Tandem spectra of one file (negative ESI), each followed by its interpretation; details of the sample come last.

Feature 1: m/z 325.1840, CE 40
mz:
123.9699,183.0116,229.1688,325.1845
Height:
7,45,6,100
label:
-,C8H7O3S-,-,C18H29O3S- precursor
Assignment: Ion C18H29O3S-, likely [M-H]- of C18H30O3S; structure open. A better scan would help confirm this. (p = 0.76) The spectrum may be mixed. Eluted at 1.9 min.
Structure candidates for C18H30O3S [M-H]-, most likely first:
  Dodecylbenzenesulfonic acid, CCCCCCCCCCCCc1ccc(S(=O)(=O)O)cc1, p=21%
  4-dodecan-3-ylbenzenesulfonic acid, CCCCCCCCCC(CC)c1ccc(S(=O)(=O)O)cc1, p=9%
  2-dodecylbenzenesulfonic acid, CCCCCCCCCCCCc1ccccc1S(=O)(=O)O, p=8%
  not listed, p=62%

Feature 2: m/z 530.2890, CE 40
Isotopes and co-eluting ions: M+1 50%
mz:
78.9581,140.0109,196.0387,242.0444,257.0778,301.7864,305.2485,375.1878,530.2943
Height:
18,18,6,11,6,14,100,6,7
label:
O3P-,C2H7NO4P-,C5H11NO5P-,-,-,-,C20H33O2-,-,C26H45NO8P- precursor
Assignment: Ion formula probably C26H45NO8P-. (p = 0.60). Eluted at 1.9 min.

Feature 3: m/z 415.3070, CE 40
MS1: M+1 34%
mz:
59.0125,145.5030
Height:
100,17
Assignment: Ion formula probably C23H43O6-. A better scan would help confirm this. Eluted at 1.8 min.

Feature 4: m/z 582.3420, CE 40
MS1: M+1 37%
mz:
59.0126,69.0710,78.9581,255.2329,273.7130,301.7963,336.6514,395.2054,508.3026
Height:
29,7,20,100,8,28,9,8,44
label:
-,C5H9-,O3P-,C16H31O2-,-,-,-,-,C24H47NO8P-
Assignment: Probably PC 18:0, C26H52NO8P, as [M+HCOO]-. (p = 0.80). Eluted at 1.7 min.

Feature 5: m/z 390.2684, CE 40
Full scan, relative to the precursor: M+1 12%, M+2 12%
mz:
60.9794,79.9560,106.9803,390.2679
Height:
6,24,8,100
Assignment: Ion formula C20H40NO4S-; adduct and structure open. A better scan would help confirm this. Eluted at 1.7 min.

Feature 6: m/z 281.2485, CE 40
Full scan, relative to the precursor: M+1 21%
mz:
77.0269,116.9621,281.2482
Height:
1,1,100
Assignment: Ion formula probably C18H33O2-. A better scan would help confirm this. Eluted at 1.8 min.

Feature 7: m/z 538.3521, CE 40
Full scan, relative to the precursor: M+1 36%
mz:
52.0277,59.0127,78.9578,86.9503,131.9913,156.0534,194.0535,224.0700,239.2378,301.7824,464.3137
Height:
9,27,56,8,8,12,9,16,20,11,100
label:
-,-,-,-,-,-,-,C7H15NO5P-,C16H31O-,-,C23H47NO6P-
Assignment: Ion formula probably C26H53NO8P-. A better scan would help confirm this. (p = 0.81). Eluted at 1.8 min.

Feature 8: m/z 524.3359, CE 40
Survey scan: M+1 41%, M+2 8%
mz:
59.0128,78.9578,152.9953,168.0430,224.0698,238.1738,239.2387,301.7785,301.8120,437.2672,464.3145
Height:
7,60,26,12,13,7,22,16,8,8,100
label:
C2H3O2-,-,C3H6O5P-,C4H11NO4P-,C7H15NO5P-,-,C16H31O-,-,-,C21H42O7P-,C23H47NO6P-
Assignment: Ion C25H51NO8P-, likely [M+HCOO]- of C24H50NO6P; structure open. Class: Glycerophospholipids. (p = 0.95). Eluted at 1.8 min.

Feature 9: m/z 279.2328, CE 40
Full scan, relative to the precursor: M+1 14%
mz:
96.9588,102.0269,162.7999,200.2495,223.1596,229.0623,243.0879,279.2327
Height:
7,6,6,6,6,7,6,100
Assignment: Ion formula probably C18H31O2-. A better scan would help confirm this. Eluted at 1.8 min.

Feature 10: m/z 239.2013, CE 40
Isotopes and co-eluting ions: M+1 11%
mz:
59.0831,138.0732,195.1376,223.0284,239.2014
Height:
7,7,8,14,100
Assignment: Ion formula probably C15H27O2-. A better scan would help confirm this. Eluted at 1.7 min.

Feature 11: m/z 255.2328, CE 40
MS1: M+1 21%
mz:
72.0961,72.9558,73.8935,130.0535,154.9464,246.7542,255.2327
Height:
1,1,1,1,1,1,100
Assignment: Ion formula probably C16H31O2-. A better scan would help confirm this. Eluted at 1.8 min.

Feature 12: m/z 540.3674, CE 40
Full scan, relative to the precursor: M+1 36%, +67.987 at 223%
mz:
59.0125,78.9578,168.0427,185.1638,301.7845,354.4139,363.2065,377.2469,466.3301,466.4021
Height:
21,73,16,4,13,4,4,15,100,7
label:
-,-,C4H11NO4P-,-,-,-,-,C19H38O5P-,C23H49NO6P-,-
Assignment: A weak lead: PC O-16:0, C24H52NO6P, [M+CH3COO]-. (p = 0.61). Eluted at 1.9 min.

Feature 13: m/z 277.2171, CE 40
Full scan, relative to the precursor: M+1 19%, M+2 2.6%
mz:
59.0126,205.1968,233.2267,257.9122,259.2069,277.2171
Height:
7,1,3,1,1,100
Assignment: Ion formula C18H29O2-; adduct and structure open. Eluted at 1.9 min.

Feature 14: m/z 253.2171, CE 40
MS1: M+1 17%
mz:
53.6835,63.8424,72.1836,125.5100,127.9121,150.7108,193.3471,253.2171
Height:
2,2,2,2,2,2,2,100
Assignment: Ion formula probably C16H29O2-. A better scan would help confirm this. Eluted at 1.8 min.

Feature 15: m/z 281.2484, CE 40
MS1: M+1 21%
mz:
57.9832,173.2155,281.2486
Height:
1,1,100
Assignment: Ion formula probably C18H33O2-. A better scan would help confirm this. Eluted at 1.9 min.

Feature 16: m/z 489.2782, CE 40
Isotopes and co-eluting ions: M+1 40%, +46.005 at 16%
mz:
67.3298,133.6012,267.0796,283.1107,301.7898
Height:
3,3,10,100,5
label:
-,-,C13H16O4P-,C14H20O4P-,-
Assignment: Ion C28H42O5P-, likely [M-H]- of C28H43O5P; structure open. A better scan would help confirm this. (p = 0.72). Eluted at 1.7 min.

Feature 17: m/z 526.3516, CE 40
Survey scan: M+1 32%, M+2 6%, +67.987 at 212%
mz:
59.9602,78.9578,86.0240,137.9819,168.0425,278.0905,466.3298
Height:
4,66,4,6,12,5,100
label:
-,-,C3H4NO2-,-,C4H11NO4P-,-,C23H49NO6P-
Assignment: A weak lead: LPC O-16:0, C24H52NO6P, [M+HCOO]-. (p = 0.55). Eluted at 1.9 min.

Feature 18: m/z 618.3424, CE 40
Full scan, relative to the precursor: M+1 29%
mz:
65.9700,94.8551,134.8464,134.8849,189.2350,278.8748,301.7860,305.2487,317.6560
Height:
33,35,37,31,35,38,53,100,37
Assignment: A weak lead: PE 24:3, C29H52NO8P, [M+HCOO]-. Much of the strong signal is not assigned to this ion. Eluted at 1.8 min.

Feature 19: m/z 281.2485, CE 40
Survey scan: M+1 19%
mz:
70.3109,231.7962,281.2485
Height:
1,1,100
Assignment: Ion formula probably C18H33O2-. A better scan would help confirm this. Eluted at 1.7 min.

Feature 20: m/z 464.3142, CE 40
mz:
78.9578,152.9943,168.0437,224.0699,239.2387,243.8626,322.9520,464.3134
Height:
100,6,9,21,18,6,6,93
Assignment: Ion formula probably C23H47NO6P-. Eluted at 1.9 min.

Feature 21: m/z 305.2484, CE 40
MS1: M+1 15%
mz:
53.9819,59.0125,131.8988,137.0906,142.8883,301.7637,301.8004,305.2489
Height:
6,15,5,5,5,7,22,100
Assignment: Ion formula probably C20H33O2-. A better scan would help confirm this. Eluted at 1.7 min.

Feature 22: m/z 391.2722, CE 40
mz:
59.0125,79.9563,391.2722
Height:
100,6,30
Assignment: Ion formula C20H40NO4S-; adduct and structure open. What was isolated is the M+1 isotope of that ion. The spectrum may be mixed. Eluted at 1.8 min.

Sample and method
Sample origin: Homo sapiens
Instrument: Thermo Q Exactive HF hybrid Orbitrap
Preparation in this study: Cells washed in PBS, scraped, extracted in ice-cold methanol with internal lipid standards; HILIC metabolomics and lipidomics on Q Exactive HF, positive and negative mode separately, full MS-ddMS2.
Material: A549 cells
Strain: A549
Time: 4 days
Treatment: mock infection (DMEM only)
Data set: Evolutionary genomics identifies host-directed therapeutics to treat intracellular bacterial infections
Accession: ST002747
